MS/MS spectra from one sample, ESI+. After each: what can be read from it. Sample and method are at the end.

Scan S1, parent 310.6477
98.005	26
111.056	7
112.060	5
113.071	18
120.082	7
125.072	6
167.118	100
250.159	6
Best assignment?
No confident match or formula. tR 5.5 min.

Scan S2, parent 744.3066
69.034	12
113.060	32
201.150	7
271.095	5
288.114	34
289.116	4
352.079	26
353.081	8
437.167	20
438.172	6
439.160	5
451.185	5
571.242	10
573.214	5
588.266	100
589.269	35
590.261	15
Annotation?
Small ions: 113.060 C6H9O2+, 69.034 C4H5O+. tR 5.6 min.

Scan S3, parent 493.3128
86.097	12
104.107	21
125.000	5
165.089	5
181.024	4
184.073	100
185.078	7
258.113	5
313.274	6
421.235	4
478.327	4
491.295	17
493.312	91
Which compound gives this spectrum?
Small ions: 104.107 C5H14NO+, 86.097 C5H12N+. tR 6.5 min.

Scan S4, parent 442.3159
87.045	67	C4H7O2+
93.068	9
121.067	11
121.101	9	C9H13+
133.102	20	C10H13+
149.130	12
161.134	13	C12H17+
165.091	100	C10H13O2+
175.144	11
197.079	8
233.192	15	C16H25O+
335.148	28
343.223	8
440.384	14
Best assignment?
Tentative composition C24H44NO6+. This scan alone may not settle the call. Confidence 0.70. tR 7.3 min.

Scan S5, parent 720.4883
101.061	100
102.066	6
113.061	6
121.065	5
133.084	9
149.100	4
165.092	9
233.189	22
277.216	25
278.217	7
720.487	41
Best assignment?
Small ions: 165.092 C10H13O2+, 113.061 C6H9O2+. tR 7.4 min.

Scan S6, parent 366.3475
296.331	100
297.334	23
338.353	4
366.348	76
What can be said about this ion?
Formula candidates: C22H44N3O+ (score 0.62, explains 64%). If right, neutral C22H43N3O, [M+H]+. If C22H44N3O+: assigned ions: 338.353 C21H44N3+, 296.331 C20H42N+. tR 7.5 min.

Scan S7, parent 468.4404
85.065	5	C5H9O+
102.091	12	C5H12NO+
103.094	4
123.116	11	C9H15+
311.296	59	C20H39O2+ (loss of C9H19NO)
312.296	10
328.319	9
329.323	5
368.352	100	C23H46NO2+ (loss of C6H12O)
369.355	33
370.348	6	C26H44N+ (loss of C3H14O3)
412.376	4
468.441	61	C29H58NO3+ (precursor)
What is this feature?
[M+H]+ of C29H57NO3; a weak lead is CCCCCCCCCCCCCCCCCC(=O)OCCN1C(C)(C)CC(O)CC1(C)C or something close to it. Class: Fatty Acyls. Confidence 0.62. tR 7.5 min.
Candidates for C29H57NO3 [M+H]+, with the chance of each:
  CCCCCCCCCCCCCCCCCC(=O)OCCN1C(C)(C)CC(O)CC1(C)C, p=0.62
  none of these, p=0.38

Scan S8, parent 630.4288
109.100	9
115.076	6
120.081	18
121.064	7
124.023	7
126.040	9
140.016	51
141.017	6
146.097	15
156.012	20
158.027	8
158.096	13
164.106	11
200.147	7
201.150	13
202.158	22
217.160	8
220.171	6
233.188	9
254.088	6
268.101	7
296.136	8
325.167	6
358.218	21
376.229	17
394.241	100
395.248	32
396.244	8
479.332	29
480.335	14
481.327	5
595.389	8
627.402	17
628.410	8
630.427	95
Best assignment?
Small ions: 146.097 C10H12N+, 120.081 C8H10N+, 115.076 C6H11O2+. tR 7.6 min.

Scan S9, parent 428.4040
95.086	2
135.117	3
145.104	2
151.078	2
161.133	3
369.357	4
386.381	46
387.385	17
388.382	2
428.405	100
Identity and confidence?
Small ions: 161.133 C12H17+, 135.117 C10H15+, 95.086 C7H11+. tR 8.0 min.

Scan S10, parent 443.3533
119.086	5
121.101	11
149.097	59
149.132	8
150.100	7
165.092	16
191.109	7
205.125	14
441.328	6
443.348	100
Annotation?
Small ions: 149.132 C11H17+, 149.097 C10H13O+, 119.086 C9H11+. Formula candidates: C29H47O3+ (score 0.45, explains 53%). tR 8.1 min.

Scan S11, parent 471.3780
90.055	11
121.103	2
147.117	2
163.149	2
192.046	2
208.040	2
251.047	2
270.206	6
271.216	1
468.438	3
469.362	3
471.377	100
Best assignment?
Small ions: 163.149 C12H19+, 147.117 C11H15+, 90.055 C3H8NO2+. Formula candidates: C26H51N2O5+ (score 0.33, explains 73%). tR 8.6 min.

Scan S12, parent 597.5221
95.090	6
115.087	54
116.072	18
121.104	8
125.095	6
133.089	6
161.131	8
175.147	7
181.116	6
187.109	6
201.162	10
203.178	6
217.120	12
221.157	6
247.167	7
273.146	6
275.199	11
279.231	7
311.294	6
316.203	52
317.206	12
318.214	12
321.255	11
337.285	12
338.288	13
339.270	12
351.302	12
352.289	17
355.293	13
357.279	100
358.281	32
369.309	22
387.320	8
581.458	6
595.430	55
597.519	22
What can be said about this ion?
Small ions: 116.072 C5H10NO2+, 115.087 C5H11N2O+. tR 8.7 min.

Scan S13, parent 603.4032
133.098	4
177.112	4
229.120	34	C13H18NaO2+
230.119	4
397.271	100	C24H38NaO3+
398.273	20
600.459	4
601.342	8
601.672	5
603.402	77	C37H56NaO5+ (precursor)
What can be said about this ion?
Tentative composition C37H56NaO5+. Confidence 0.63. tR 8.7 min.

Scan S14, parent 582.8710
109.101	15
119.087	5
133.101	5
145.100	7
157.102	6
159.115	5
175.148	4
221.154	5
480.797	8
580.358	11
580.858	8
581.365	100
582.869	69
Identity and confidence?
Small ions: 157.102 C12H13+, 133.101 C10H13+, 109.101 C8H13+. tR 8.8 min.

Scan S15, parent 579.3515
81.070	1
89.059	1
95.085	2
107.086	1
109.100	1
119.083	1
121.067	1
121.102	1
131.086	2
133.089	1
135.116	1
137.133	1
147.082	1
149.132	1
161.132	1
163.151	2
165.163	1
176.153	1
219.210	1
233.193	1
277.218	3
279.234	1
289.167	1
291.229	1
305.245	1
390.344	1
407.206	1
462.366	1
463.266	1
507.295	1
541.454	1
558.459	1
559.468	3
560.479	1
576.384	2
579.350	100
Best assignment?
Small ions: 149.132 C11H17+, 137.133 C10H17+, 131.086 C10H11+, 121.102 C9H13+, 107.086 C8H11+, 89.059 C4H9O2+, 81.070 C6H9+. tR 8.9 min.

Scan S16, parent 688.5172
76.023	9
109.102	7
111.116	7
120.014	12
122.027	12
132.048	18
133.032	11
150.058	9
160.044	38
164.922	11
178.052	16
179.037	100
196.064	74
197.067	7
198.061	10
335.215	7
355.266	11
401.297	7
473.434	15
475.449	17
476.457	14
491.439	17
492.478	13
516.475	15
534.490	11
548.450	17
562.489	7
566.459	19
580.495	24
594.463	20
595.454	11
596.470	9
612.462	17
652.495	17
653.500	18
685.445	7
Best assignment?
Small ions: 111.116 C8H15+, 109.102 C8H13+. tR 9.3 min.

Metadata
Source: Homo sapiens
Instrument: maXis
Preparation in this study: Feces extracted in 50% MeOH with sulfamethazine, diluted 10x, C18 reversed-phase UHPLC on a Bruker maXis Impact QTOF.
Material: feces
Extract: 50% methanol
Clinical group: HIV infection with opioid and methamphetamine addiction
Treatment: with buffer
Method: C18 RP-UHPLC, Bruker maXis Impact
Data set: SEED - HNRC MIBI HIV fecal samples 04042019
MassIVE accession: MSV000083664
